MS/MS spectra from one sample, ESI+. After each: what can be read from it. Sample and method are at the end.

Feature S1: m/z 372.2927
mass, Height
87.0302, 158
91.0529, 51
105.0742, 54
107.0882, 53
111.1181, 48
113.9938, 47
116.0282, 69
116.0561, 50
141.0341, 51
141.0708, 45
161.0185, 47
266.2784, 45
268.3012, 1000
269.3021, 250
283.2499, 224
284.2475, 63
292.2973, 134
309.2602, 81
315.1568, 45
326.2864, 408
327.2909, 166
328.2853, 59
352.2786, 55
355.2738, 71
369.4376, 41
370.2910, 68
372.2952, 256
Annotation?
Neutral losses: CH2O2 to 326.2864. Ranked ion formulas (unconfirmed): C21H42NO2S+, score 0.56. The first would be C21H41NO2S as [M+H]+. If C21H42NO2S+: assigned ions: 326.2864 C20H40NS+, 309.2602 C20H37S+, 268.3012 C18H38N+, 105.0742 C5H13S+. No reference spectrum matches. RT = 534 s

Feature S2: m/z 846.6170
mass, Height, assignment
104.1095, 149, 
184.0726, 456, 
187.0532, 41, 
215.9977, 46, 
341.3076, 199, C24H39N+•
342.3095, 83, 
346.1753, 44, 
487.2764, 282, 
488.2835, 88, 
546.3481, 1000, 
547.3549, 188, 
547.5560, 46, 
548.3581, 67, 
590.5090, 42, 
620.3194, 49, 
What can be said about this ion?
Ion formula probably C46H89NO10P+. Confidence 0.60. RT = 446 s

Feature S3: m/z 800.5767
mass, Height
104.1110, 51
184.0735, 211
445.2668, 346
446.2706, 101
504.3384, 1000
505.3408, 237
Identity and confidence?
Ion formula probably C44H83NO9P+. RT = 411 s

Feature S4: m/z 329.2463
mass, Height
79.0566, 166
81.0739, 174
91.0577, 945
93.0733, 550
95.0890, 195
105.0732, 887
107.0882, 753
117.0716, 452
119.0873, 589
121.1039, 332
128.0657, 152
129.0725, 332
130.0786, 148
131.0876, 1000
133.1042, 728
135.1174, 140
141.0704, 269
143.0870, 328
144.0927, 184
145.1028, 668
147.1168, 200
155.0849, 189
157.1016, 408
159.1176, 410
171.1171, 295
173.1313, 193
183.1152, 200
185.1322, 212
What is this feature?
The ion is C22H33O2+. A better scan would help confirm this. Much of the strong signal is not assigned to this ion. RT = 500 s

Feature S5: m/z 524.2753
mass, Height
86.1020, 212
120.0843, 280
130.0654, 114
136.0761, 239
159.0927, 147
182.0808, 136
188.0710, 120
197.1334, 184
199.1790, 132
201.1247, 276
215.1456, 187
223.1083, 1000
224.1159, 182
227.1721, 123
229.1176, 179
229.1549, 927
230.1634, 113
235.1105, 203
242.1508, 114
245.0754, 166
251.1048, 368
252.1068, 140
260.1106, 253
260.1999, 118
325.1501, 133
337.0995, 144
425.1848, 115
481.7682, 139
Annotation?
Low-mass fragments fit 136.0761 C8H10NO+, 130.0654 C9H8N+. Often a marker: 136.0761 (tyrosine immonium); isomers are possible. Formula: undetermined. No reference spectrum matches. RT = 214 s

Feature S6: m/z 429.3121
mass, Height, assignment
87.0310, 52, 
93.0708, 42, C7H9+
94.0788, 43, 
95.0892, 74, 
97.1126, 41, 
116.0193, 198, 
116.0507, 42, 
117.0554, 47, C5H9O3+
137.0973, 45, 
144.0123, 68, 
162.0257, 66, 
172.0489, 42, 
266.2809, 128, 
268.2981, 378, C18H38N+
269.3027, 43, 
279.2668, 44, C19H35O+
280.3005, 159, C19H38N+
283.2508, 52, 
292.2988, 86, C20H38N+
293.3075, 68, 
309.2531, 71, C18H33N2O2+
326.2894, 1000, C20H40NS+
327.2936, 218, 
328.2775, 44, 
429.3128, 145, precursor
Annotation?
Ion C23H45N2O3S+, likely [M+H]+ of C23H44N2O3S; structure open. Class: Carboxylic acids and derivatives. Confidence 0.72. RT = 551 s.
Possible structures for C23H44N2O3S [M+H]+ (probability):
CCCCCCCCCCCCCCCCCC1NC(C(=O)NCC(=O)O)CS1 (in silico) (10%)
CCCCCCCCC=CCCCCCCCCNC(CS)C(=O)NCC(=O)O (in silico) (7%)
something else (83%)

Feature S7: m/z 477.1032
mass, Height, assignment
102.0716, 48, 
141.0212, 76, C6H6ClN2+
155.1254, 55, 
157.0976, 46, C7H13N2O2+
180.0964, 51, 
188.1432, 40, C13H18N+
196.0062, 55, 
205.0334, 41, C7H9O7+
211.0843, 51, 
215.1869, 60, 
228.0496, 41, C9H10NO6+
255.0694, 1000, C15H12ClN2+
256.0658, 159, C16H13ClO+•
257.0667, 199, 
262.1344, 64, 
283.0617, 219, 
293.2309, 53, 
301.0725, 262, C16H14ClN2O2+
303.0705, 81, 
316.1253, 53, 
331.9179, 55, 
359.2331, 46, 
370.1331, 42, 
390.1603, 41, 
398.1882, 61, 
454.2706, 51, 
Best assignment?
Likely CN1C(=O)C(OC2OC(C(=O)O)C(O)C(O)C2O)N=C(c2ccccc2)c2cc(Cl)ccc21 or a close isomer (C22H21ClN2O8, [M+H]+). Confidence 0.70. RT = 269 s.
Possible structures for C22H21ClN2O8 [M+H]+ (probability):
CN1C(=O)C(OC2OC(C(=O)O)C(O)C(O)C2O)N=C(c2ccccc2)c2cc(Cl)ccc21 (70%)
something else (30%)

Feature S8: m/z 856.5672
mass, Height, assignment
121.1021, 74, C9H13+
135.1180, 61, 
164.9860, 78, 
184.0741, 1000, 
199.1886, 72, 
266.2533, 66, 
284.3005, 67, 
286.1755, 72, C11H29NO5P+
296.1884, 72, 
339.3034, 111, C25H39+
366.1397, 78, 
446.7632, 95, 
459.2425, 82, 
484.0210, 60, 
485.2516, 131, C21H42O10P+
518.3212, 110, C26H49NO7P+
522.3519, 125, C26H53NO7P+
544.3327, 494, 
545.3379, 513, 
546.3285, 111, 
557.2465, 80, C27H42O10P+
577.5061, 67, 
597.3385, 59, C28H54O11P+
713.6414, 65, 
717.0221, 100, 
763.9331, 85, 
840.8016, 63, 
854.6838, 135, 
Annotation?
Ion formula probably C46H83NO11P+. Class: Glycerophospholipids. Confidence 0.88. RT = 409 s

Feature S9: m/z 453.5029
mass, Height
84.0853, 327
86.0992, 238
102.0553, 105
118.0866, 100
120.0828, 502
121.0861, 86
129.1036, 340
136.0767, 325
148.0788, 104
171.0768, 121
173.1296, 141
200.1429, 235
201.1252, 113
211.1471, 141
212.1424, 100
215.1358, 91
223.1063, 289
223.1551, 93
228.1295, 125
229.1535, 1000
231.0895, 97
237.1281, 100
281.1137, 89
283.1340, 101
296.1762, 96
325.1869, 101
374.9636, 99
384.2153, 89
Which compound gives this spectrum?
Low-mass fragments fit 118.0866 C5H12NO2+, 102.0553 C4H8NO2+. Formula: undetermined. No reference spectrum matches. RT = 214 s

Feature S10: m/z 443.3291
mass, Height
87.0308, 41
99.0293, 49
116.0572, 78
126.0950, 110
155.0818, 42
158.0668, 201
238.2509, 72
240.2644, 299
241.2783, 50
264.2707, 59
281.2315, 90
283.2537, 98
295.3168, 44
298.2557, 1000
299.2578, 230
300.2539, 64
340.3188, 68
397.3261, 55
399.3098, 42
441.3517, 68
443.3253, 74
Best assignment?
Ranked ion formulas (unconfirmed): C24H47N2O3S+, score 0.21. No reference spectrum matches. RT = 558 s

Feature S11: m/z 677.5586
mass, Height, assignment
86.1020, 70, 
139.1110, 55, C9H15O+
165.0945, 68, 
184.0749, 1000, 
252.2707, 52, 
253.2791, 46, 
261.2613, 56, 
264.2913, 56, 
265.1743, 41, 
311.2596, 113, 
321.2269, 47, 
325.1281, 41, 
337.1027, 57, 
339.2950, 56, 
348.2827, 111, 
363.2782, 51, 
375.2045, 49, 
377.2720, 57, 
379.3149, 40, 
438.2875, 47, 
481.3481, 43, 
495.3955, 51, 
500.3568, 43, 
536.5397, 339, C35H70NO2+
537.5147, 153, 
537.5425, 204, 
538.5200, 78, C34H68NO3+
674.5507, 41, 
Which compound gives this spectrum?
The ion is C37H78N2O6P+. A better scan would help confirm this. Confidence 0.92. RT = 480 s

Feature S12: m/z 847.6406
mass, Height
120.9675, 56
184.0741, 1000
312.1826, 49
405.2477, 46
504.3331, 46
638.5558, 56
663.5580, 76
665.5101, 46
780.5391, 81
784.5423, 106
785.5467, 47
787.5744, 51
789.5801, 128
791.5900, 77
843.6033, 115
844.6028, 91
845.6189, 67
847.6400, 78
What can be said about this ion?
Tentatively the lipid PC O-42:7 (C50H88NO7P, [M+H]+). The selected precursor is its M+1 isotope peak. Confidence 0.65. RT = 734 s

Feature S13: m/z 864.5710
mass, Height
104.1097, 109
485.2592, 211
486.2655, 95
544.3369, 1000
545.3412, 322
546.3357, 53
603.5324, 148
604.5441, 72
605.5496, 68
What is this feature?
Tentatively the lipid PI 36:2 (C45H83O13P, [M+H]+). The selected precursor is its M+1 isotope peak. Confidence 0.52. RT = 418 s

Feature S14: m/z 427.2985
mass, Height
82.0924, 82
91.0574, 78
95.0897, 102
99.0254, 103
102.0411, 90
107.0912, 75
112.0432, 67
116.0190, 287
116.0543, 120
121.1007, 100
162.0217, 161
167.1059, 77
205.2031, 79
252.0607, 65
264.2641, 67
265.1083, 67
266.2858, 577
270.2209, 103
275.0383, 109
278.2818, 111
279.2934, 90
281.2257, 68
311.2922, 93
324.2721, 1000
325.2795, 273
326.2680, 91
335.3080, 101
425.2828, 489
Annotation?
Low-mass fragments fit 121.1007 C9H13+. Formula: undetermined. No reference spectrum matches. RT = 515 s

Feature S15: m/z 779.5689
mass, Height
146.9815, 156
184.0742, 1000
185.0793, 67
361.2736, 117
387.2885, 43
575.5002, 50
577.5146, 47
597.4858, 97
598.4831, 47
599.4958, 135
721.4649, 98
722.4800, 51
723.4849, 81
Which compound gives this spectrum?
Ion formula probably C45H81NO7P+. RT = 699 s

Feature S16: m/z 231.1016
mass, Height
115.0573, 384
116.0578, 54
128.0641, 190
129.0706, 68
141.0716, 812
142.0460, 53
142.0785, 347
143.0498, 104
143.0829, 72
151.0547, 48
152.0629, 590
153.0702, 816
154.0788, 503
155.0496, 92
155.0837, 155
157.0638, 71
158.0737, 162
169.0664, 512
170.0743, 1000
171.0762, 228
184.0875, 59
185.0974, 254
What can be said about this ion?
Ion formula probably C14H15O3+. This spectrum alone may not be enough to confirm it. RT = 323 s

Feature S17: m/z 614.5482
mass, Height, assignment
163.0774, 40, 
219.1410, 48, 
252.2673, 56, C17H34N+
264.2679, 1000, C18H34N+
265.2708, 229, 
282.2785, 72, C18H36NO+
What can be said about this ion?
Probably Cer 40:5;O2, C40H71NO3, as [M+H]+. A better scan would help confirm this. Confidence 0.77. RT = 725 s

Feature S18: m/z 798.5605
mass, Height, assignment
104.1105, 103, 
184.0741, 1000, 
185.0782, 105, 
339.2902, 41, C21H39O3+
443.2541, 340, C23H40O6P+
444.2474, 83, 
445.2661, 94, 
502.3234, 713, 
503.3296, 183, 
504.3402, 225, C30H48O6+•
505.3471, 53, 
656.5564, 42, 
794.5972, 44, 
795.6092, 47, 
Annotation?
Ion C44H81NO9P+, likely [M+H]+ of C44H80NO9P; structure open. Class: Glycerophospholipids. Confidence 0.78. RT = 415 s

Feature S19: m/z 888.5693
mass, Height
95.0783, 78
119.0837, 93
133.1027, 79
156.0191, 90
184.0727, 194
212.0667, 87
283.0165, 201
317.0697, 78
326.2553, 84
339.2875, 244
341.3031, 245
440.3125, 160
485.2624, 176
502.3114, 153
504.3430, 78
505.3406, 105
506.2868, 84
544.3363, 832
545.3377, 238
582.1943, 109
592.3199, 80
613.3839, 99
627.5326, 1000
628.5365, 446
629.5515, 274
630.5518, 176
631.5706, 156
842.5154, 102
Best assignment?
Tentatively the lipid PI 38:4 (C47H83O13P, [M+H]+). The selected precursor is its M+1 isotope peak. Confidence 0.70. RT = 410 s

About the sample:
Organism: Homo sapiens
Instrument: maXis
Clinical group: cystic fibrosis
Extract: ethyl acetate and methanol
Method: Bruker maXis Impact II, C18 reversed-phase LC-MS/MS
Material: sputum
Data set: Longitudinal CF Sputum Samples
Keywords: Cystic Fibrosis
Accession: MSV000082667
